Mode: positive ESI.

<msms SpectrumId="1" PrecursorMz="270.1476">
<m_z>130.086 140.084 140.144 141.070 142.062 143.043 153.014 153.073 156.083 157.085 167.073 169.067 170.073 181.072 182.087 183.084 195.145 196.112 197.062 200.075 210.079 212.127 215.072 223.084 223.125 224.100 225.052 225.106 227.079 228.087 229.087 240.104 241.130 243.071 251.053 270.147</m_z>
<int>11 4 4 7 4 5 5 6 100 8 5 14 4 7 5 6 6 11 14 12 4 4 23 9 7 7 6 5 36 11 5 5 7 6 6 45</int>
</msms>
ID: Tentative composition C17H20NO2+. Observed at 3.5 min.
Fragment ions: 240.104: C15H14NO2+ (C2H6 lost); 197.062: C13H9O2+ (C4H11N lost); 196.112: C14H14N+ (C3H6O2 lost); 156.083: C11H10N+; 141.070: C11H9+; 130.086: C6H12NO2+

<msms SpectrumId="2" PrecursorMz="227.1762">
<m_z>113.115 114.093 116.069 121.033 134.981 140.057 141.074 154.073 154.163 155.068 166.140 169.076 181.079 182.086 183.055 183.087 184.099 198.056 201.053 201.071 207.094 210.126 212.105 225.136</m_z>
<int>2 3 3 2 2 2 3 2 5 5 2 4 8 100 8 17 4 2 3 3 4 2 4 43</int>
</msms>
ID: Tentative composition C12H23N2O2+. A better scan would help confirm this. Much of the strong signal is not assigned to this ion. Observed at 3.6 min.

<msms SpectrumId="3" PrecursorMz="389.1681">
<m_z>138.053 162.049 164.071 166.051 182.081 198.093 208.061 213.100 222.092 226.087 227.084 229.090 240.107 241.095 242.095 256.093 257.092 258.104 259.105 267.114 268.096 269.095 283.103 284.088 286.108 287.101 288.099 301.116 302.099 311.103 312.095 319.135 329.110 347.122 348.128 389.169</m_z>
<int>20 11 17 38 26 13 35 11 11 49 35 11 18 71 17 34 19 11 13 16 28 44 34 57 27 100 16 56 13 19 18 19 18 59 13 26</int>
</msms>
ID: Tentative composition C20H25N2O6+. Observed at 3.7 min.
Fragment ions: 389.169: C20H25N2O6+ (precursor); 311.103: C17H15N2O4+ (C3H10O2 lost); 286.108: C16H16NO4+; 269.095: C15H13N2O3+; 268.096: C16H14NO3+; 267.114: C16H15N2O2+; 257.092: C14H13N2O3+; 227.084: C13H11N2O2+; 226.087: C14H12NO2+; 222.092: C15H12NO+; 208.061: C10H10NO4+; 198.093: C13H12NO+; 182.081: C9H12NO3+; 166.051: C8H8NO3+; 164.071: C9H10NO2+

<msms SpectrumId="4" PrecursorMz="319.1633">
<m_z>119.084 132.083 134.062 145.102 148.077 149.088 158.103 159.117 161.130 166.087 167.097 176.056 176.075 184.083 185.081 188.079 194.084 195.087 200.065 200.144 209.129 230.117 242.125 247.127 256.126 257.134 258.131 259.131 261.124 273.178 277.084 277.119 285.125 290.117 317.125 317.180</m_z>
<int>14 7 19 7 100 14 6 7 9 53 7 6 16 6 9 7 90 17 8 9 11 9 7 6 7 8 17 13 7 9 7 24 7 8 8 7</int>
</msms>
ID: C17H23N2O4+; most likely C17H22N2O4 as [M+H]+. No structure assigned. A better scan would help confirm this. Observed at 3.7 min.
Fragment ions: 285.125: C16H17N2O3+ (CH6O lost); 277.119: C14H17N2O4+ (C3H6 lost); 261.124: C14H17N2O3+ (C3H6O lost); 230.117: C14H16NO2+ (C3H7NO2 lost); 209.129: C11H17N2O2+; 200.144: C14H18N+; 185.081: C9H13O4+; 166.087: C9H12NO2+; 161.130: C7H17N2O2+; 159.117: C12H15+; 148.077: C9H10NO+; 145.102: C11H13+; 134.062: C8H8NO+

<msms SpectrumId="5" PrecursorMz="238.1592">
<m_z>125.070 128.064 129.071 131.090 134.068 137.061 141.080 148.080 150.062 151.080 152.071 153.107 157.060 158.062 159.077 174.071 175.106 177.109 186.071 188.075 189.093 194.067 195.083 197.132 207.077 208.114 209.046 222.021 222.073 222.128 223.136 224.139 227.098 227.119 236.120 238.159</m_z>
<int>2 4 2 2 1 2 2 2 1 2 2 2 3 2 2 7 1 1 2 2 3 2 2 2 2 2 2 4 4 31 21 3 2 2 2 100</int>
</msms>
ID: C17H20N+; most likely C17H19N as [M+H]+. No structure assigned. Observed at 3.6 min.
Candidates for C17H19N [M+H]+, with the chance of each: 1,4,5,8,9-pentamethylcarbazole, Cc1ccc(C)c2c1c1c(C)ccc(C)c1n2C, p=0.10; other, p=0.90
Fragment ions: 238.159: C17H20N+ (precursor); 222.128: C16H16N+ (CH4 lost); 208.114: C15H14N+ (C2H6 lost); 197.132: C15H17+ (C2H3N lost); 129.071: C10H9+

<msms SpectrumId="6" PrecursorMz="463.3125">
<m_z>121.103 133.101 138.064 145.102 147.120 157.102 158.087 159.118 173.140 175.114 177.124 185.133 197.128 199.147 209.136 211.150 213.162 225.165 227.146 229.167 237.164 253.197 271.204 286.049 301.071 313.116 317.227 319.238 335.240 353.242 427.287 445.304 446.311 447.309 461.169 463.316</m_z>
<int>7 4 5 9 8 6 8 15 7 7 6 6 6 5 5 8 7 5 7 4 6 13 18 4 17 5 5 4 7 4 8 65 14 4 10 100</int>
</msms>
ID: Tentative composition C26H43N2O5+. A better scan would help confirm this. Observed at 3.6 min.

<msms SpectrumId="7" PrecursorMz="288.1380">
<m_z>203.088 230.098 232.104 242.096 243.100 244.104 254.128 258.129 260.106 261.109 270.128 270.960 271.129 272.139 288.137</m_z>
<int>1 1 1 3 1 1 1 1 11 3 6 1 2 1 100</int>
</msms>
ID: Tentative composition C20H18NO+. Observed at 3.6 min.
Fragment ions: 288.137: C20H18NO+ (precursor); 270.128: C20H16N+ (H2O lost); 260.106: C18H14NO+ (C2H4 lost); 258.129: C19H16N+ (CH2O lost); 242.096: C18H12N+ (C2H6O lost); 230.098: C17H12N+ (C3H6O lost); 203.088: C16H11+ (C4H7NO lost)

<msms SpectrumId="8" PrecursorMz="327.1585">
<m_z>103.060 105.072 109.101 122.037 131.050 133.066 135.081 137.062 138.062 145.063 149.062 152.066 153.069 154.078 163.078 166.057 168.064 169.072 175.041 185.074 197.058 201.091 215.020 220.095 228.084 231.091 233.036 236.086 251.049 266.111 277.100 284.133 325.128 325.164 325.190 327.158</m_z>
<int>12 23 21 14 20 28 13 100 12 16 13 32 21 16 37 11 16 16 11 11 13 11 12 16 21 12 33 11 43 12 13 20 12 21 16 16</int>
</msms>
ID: The ion is C20H23O4+. Much of the strong signal is not assigned to this ion. Observed at 3.6 min.

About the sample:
Source given for the study: animalia
MS platform: maXis
Preparation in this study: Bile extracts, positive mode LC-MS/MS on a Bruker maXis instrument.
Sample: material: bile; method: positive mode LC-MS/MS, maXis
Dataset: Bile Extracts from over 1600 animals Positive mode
Tags: Bile Acids, Animals, Bile Salts
